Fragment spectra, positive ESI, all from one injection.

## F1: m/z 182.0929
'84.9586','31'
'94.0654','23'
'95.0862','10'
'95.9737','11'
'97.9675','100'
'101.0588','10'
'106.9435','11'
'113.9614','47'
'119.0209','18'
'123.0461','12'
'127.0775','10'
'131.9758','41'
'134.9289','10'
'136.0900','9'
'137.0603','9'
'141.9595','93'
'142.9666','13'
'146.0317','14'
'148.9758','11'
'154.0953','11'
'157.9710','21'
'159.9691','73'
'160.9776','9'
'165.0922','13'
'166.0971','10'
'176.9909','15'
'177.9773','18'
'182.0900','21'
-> Ion formula probably C8H12N3O2+. The call may need more than this one scan. Much of the strong signal is not assigned to this ion. Observed at 1.5 min.

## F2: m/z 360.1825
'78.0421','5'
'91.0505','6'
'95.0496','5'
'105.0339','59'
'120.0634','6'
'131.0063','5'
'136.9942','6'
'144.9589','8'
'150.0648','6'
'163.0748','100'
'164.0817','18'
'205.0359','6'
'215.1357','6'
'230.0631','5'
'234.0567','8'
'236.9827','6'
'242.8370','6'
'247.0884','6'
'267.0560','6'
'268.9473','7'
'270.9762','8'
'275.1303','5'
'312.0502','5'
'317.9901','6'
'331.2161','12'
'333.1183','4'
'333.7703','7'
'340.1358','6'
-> Ion formula probably C20H26NO5+. This scan alone may not settle the call. (p = 0.87). Observed at 1.5 min.
Peak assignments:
95.0496 C6H7O+
105.0339 C7H5O+
163.0748 C10H11O2+ (C10H15NO3 lost)

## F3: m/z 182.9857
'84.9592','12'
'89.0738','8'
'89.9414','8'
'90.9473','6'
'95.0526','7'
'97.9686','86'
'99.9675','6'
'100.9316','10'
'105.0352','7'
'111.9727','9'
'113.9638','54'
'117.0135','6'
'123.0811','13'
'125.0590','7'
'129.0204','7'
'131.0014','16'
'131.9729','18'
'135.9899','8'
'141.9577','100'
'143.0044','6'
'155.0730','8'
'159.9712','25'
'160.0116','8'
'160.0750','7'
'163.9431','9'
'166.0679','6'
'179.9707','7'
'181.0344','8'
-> Likely inorganic or metal-containing ion. This scan alone may not settle the call. (p = 0.78). Observed at 1.5 min.

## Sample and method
Organism or sample type: Homo sapiens
MS platform: maXis
Study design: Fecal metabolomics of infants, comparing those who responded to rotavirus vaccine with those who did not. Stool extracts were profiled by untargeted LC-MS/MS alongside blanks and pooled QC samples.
This injection: treatment: antibiotic use: <1 month; cesarean delivery: No; material: stool; clinical group: rotavirus vaccine non-responder; extract: 90% ethanol
Dataset: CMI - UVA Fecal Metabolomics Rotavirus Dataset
